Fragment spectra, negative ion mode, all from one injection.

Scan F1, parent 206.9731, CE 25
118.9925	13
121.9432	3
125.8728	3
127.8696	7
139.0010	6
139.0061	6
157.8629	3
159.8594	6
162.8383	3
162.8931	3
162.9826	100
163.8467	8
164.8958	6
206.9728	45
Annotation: Likely inorganic or metal-containing ion. (p = 0.80). It comes off at 1191 s.

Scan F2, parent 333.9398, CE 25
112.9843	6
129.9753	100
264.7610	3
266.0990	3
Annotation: Likely inorganic or metal-containing ion. (p = 0.65). It comes off at 1191 s.

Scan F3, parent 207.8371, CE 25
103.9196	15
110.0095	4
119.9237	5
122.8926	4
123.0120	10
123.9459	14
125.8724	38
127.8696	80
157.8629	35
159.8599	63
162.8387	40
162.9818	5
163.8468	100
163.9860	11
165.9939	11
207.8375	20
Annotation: Likely inorganic or metal-containing ion. (p = 0.80). It comes off at 1191 s.

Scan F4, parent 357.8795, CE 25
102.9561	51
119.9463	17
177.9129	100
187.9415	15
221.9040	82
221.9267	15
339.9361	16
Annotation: Likely inorganic or metal-containing ion. (p = 0.80). It comes off at 1191 s.

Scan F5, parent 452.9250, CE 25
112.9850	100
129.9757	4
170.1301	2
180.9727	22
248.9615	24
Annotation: Likely inorganic or metal-containing ion. (p = 0.80). It comes off at 1192 s.

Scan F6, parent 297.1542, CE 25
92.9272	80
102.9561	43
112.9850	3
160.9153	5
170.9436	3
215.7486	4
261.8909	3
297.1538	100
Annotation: Likely inorganic or metal-containing ion. (p = 0.80) The spectrum may be mixed. It comes off at 1192 s.

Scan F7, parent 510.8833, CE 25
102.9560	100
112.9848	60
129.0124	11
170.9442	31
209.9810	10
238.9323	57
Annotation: Likely inorganic or metal-containing ion. (p = 0.80). It comes off at 1192 s.

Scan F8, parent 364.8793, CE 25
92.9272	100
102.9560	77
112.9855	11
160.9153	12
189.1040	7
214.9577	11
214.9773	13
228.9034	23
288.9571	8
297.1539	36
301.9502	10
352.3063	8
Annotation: Likely inorganic or metal-containing ion. A better scan would help confirm this. (p = 0.78). It comes off at 1192 s.

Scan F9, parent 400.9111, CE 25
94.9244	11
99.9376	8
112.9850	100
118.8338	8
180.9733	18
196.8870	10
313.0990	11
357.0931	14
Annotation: Probably not a sample metabolite as such: salt cluster ion, C6O6F9NaK-. (p = 0.94). It comes off at 1192 s.

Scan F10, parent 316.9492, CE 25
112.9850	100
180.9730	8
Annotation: Probably not a sample metabolite as such: salt cluster ion, C5HO6F6Na2-. (p = 0.95). It comes off at 1193 s.

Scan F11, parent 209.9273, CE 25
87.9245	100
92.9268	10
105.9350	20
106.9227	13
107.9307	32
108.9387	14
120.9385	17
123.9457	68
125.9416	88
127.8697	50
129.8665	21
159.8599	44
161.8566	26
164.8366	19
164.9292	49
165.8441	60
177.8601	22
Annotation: Likely inorganic or metal-containing ion. (p = 0.80). It comes off at 1193 s.

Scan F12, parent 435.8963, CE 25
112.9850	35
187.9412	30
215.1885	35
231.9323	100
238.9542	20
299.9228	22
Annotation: Likely inorganic or metal-containing ion. (p = 0.80). It comes off at 1193 s.

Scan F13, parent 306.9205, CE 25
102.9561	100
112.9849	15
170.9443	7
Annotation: Likely inorganic or metal-containing ion. (p = 0.80). It comes off at 1194 s.

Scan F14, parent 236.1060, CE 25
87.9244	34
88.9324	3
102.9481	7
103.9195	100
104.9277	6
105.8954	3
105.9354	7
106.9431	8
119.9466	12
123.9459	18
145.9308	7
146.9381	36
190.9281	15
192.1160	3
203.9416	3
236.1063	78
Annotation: Likely inorganic or metal-containing ion. (p = 0.80) The spectrum may be mixed. It comes off at 1194 s.

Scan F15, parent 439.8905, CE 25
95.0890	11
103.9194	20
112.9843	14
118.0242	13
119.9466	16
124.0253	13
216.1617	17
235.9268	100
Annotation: Likely inorganic or metal-containing ion. (p = 0.80). It comes off at 1194 s.

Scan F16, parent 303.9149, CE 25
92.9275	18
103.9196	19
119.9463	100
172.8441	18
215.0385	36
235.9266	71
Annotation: Likely inorganic or metal-containing ion. (p = 0.80). It comes off at 1194 s.

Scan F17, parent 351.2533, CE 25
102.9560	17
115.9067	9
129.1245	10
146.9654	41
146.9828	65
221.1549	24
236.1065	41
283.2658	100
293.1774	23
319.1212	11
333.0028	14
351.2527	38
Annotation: Tentative composition C19H36NaO4-. This ion alone may not settle the call. Some main peaks are unassigned, so the spectrum may be mixed. The spectrum may be mixed. It comes off at 1195 s.

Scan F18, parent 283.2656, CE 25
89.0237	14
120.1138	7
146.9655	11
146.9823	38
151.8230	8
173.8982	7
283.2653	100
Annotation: Tentative composition C18H35O2-. It comes off at 1195 s.

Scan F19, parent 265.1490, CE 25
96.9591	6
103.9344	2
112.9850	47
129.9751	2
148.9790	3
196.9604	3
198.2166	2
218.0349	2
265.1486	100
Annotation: Likely inorganic or metal-containing ion. (p = 0.80). It comes off at 1195 s.

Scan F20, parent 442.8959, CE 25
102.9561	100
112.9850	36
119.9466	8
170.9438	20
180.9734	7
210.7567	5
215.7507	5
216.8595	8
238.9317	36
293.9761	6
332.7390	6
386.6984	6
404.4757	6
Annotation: Likely inorganic or metal-containing ion. (p = 0.80). It comes off at 1195 s.

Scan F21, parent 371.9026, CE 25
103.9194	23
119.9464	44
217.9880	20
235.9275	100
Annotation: Likely inorganic or metal-containing ion. A better scan would help confirm this. (p = 0.78). It comes off at 1195 s.

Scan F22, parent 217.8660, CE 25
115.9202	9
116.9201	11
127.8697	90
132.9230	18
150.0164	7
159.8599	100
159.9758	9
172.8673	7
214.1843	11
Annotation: Likely inorganic or metal-containing ion. (p = 0.80). It comes off at 1195 s.

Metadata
Sample origin: Homo sapiens
Acquired on: ABI Sciex 6600 TripleTOF
Material: Cultured cells
Strain: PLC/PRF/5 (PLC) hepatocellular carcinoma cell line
Genotype: wild type
Run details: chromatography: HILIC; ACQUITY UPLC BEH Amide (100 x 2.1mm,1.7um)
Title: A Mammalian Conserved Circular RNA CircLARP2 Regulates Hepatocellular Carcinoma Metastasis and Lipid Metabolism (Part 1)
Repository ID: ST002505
